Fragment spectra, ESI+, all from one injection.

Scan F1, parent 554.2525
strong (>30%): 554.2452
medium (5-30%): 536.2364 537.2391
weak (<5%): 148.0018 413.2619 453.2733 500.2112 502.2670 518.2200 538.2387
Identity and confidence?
Losses from the precursor: 2 H2O to 518.2200, 3 H2O to 500.2112. Observed at 4.7 min.

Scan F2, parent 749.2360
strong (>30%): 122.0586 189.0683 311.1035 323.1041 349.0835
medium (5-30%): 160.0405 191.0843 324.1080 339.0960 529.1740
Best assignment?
Ion C32H41N6O11S2+, likely [M+H]+ of C32H40N6O11S2; structure open. Estimated probability 0.88. Observed at 3.4 min.
Peak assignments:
m/z 160.0405 C6H10NO2S+
m/z 122.0586 C7H8NO+
Possible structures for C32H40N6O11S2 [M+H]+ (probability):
CC1(C)SC(C(NC(=O)C(NC(=O)C(NC(=O)C(N)c2ccc(O)cc2)C2NC(C(=O)O)C(C)(C)S2)c2ccc(O)cc2)C(=O)O)NC1C(=O)O, p=0.35
CC1(C)SC(CNC(=O)C(NC(=O)C(NC(=O)C(NC(=O)O)c2ccc(O)cc2)C2NC(C(=O)O)C(C)(C)S2)c2ccc(O)cc2)NC1C(=O)O (in silico), p=0.06
CC1(C)SC(CN(C(=O)O)C(=O)C(NC(=O)C(NC(=O)C(N)c2ccc(O)cc2)C2NC(C(=O)O)C(C)(C)S2)c2ccc(O)cc2)NC1C(=O)O (in silico), p=0.03
not listed, p=0.56

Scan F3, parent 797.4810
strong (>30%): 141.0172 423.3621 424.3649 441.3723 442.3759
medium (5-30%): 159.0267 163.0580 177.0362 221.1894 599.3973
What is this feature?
The ion is C42H69O14+. Likely class: Prenol lipids. Estimated probability 1.00. Observed at 5.6 min.
Peak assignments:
m/z 599.3973 C29H59O12+ loss of C13H10O2
m/z 221.1894 C15H25O+
m/z 177.0362 C6H9O6+
m/z 163.0580 C6H11O5+
m/z 159.0267 C6H7O5+
m/z 141.0172 C6H5O4+

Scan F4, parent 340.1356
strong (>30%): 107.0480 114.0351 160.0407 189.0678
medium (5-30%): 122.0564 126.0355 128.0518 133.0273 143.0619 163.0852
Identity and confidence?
[M+H]+ of C15H21N3O4S; best candidate, uncertain: CC1(C)SC(CNC(=O)C(N)c2ccc(O)cc2)NC1C(=O)O. Likely class: Carboxylic acids and derivatives. Estimated probability 0.60. Observed at 2.5 min.
Peak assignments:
m/z 189.0678 C7H13N2O2S+ loss of C8H9NO2
m/z 163.0852 C9H11N2O+ loss of C6H11NO3S
m/z 160.0407 C6H10NO2S+ loss of C9H12N2O2
m/z 143.0619 C6H11N2S+ loss of C9H11NO4
m/z 133.0273 C8H5O2+
m/z 128.0518 C6H10NS+
m/z 126.0355 C6H8NS+
m/z 114.0351 C5H8NS+
m/z 107.0480 C7H7O+
Possible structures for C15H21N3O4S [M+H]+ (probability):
CC1(C)SC(CNC(=O)C(N)c2ccc(O)cc2)NC1C(=O)O, p=0.60
not listed, p=0.40

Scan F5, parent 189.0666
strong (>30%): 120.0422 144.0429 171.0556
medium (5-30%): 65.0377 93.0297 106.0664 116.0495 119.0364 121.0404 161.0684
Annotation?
Ion C10H9N2O2+, likely [M+H]+ of C10H8N2O2; structure open. Estimated probability 0.88. Observed at 2.9 min.
Peak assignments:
m/z 161.0684 C9H9N2O+ loss of CO
m/z 144.0429 C9H6NO+ loss of CH3NO
m/z 120.0422 C7H6NO+ loss of C3H3NO
m/z 116.0495 C8H6N+ loss of C2H3NO2
m/z 65.0377 C5H5+ loss of C5H4N2O2

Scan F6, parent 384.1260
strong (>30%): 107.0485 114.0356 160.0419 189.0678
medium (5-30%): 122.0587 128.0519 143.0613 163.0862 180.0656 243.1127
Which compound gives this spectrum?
Tentative composition C16H22N3O6S+. Estimated probability 0.72. Observed at 1.5 min.
Peak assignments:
m/z 243.1127 C11H19N2O2S+ loss of C5H3NO4
m/z 163.0862 C9H11N2O+
m/z 160.0419 C6H10NO2S+
m/z 143.0613 C6H11N2S+
m/z 128.0519 C6H10NS+
m/z 122.0587 C7H8NO+
m/z 114.0356 C5H8NS+
m/z 107.0485 C7H7O+
Possible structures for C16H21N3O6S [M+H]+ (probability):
amoxicilloic acid, CC1(C)SC(C(NC(=O)C(N)c2ccc(O)cc2)C(=O)O)NC1C(=O)O, p=0.46
not listed, p=0.54

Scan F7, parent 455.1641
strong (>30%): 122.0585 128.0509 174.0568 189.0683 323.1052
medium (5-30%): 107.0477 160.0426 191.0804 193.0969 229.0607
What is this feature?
Ion C19H27N4O7S+, likely [M+H]+ of C19H26N4O7S; structure open. Estimated probability 0.82. Observed at 2.3 min.
Peak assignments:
m/z 191.0804 C10H11N2O2+
m/z 174.0568 C7H12NO2S+
m/z 128.0509 C6H10NS+
m/z 122.0585 C7H8NO+
m/z 107.0477 C7H7O+
Possible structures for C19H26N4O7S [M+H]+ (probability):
CC(N)C(=O)NC(C(=O)NC(C(=O)O)C1NC(C(=O)O)C(C)(C)S1)c1ccc(O)cc1 (in silico), p=0.10
not listed, p=0.90

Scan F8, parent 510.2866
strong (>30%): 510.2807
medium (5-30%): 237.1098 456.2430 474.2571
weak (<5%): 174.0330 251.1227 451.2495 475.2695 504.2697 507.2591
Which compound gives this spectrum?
Losses from the precursor: 2 H2O to 474.2571. Observed at 5.0 min.

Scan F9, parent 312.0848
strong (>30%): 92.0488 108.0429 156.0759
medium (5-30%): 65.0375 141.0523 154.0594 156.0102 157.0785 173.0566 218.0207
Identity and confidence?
[M+H]+ of C12H14N4O4S; best candidate, uncertain: Sulfadimethoxine, COc1cc(NS(=O)(=O)c2ccc(N)cc2)nc(OC)n1. What was isolated is the M+1 isotope of that ion. Estimated probability 0.55. Observed at 4.3 min.

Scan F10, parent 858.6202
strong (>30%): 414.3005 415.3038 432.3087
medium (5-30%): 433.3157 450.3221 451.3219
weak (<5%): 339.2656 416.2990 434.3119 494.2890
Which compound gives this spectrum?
Tentative composition C50H84NO10+. This ion alone may not settle the call. Observed at 5.5 min.

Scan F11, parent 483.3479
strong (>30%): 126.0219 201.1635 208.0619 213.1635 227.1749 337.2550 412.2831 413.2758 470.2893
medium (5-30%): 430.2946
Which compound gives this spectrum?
[M+NH4]+ of C26H43NO6; probably glycocholic acid, CC(CCC(=O)NCC(=O)O)C1CCC2C3C(O)CC4CC(O)CCC4(C)C3CC(O)C12C or a near isomer. Observed at 5.1 min.

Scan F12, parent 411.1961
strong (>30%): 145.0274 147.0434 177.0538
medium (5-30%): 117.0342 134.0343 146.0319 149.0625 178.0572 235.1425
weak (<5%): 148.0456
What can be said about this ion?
[M+H]+ of C23H26N2O5, probably COc1cc(C=CC(=O)NCCCCNC(=O)C=Cc2ccc(O)cc2)ccc1O. Estimated probability 0.71. Observed at 4.4 min.
Peak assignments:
m/z 235.1425 C13H19N2O2+ (piece *NCCCCNC(=O)C=Cc1ccc(O)cc1)
m/z 177.0538 C10H9O3+ feruloyl acylium
m/z 147.0434 C9H7O2+ coumaroyl acylium
m/z 145.0274 C9H5O2+
Possible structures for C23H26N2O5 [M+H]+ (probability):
COc1cc(C=CC(=O)NCCCCNC(=O)C=Cc2ccc(O)cc2)ccc1O, p=0.71
Coumaroyl feruloylputrescine, COc1cc(C=CC(=O)N(CCCCN)C(=O)C=Cc2ccc(O)cc2)ccc1O, p=0.04
not listed, p=0.25

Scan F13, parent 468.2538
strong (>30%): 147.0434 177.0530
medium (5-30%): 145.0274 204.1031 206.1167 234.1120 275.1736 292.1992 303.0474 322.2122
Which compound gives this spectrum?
[M+H]+ of C26H33N3O5; a weak lead is COc1cc(C=CC(=O)NCCCCNCCCNC(=O)C=Cc2ccc(O)cc2)ccc1O or something close to it. Estimated probability 0.52. Observed at 3.7 min.
Peak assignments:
m/z 322.2122 C22H28NO+ loss of C4H6N2O4
m/z 292.1992 C16H26N3O2+ loss of C10H8O3
m/z 275.1736 C16H23N2O2+ loss of C10H11NO3
m/z 206.1167 C12H16NO2+
m/z 177.0530 C10H9O3+
m/z 147.0434 C9H7O2+
m/z 145.0274 C9H5O2+
Possible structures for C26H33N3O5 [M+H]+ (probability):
COc1cc(C=CC(=O)NCCCCNCCCNC(=O)C=Cc2ccc(O)cc2)ccc1O, p=0.06
COc1cc(C=CC(=O)NCCCNCCCCNC(=O)C=Cc2ccc(O)cc2)ccc1O, p=0.05
COc1cc(C=CC(=O)N(CCCCN)CCCNC(=O)C=Cc2ccc(O)cc2)ccc1O, p=0.04
COc1cc(C=CC(=O)N(CCCN)CCCCNC(=O)C=Cc2ccc(O)cc2)ccc1O, p=0.04
COc1cc(C=CC(=O)NCCCN(CCCCN)C(=O)C=Cc2ccc(O)cc2)ccc1O, p=0.03
not listed, p=0.78

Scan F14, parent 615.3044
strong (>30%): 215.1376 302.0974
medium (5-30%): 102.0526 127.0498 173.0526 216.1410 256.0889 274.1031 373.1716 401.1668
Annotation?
By mass alone: 173.0526 C6H9N2O4+. Observed at 3.1 min.

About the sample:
Organism or sample type: Homo sapiens
Mass spectrometer: maXis
Clinical group: ulcerative colitis
Material: feces
Title: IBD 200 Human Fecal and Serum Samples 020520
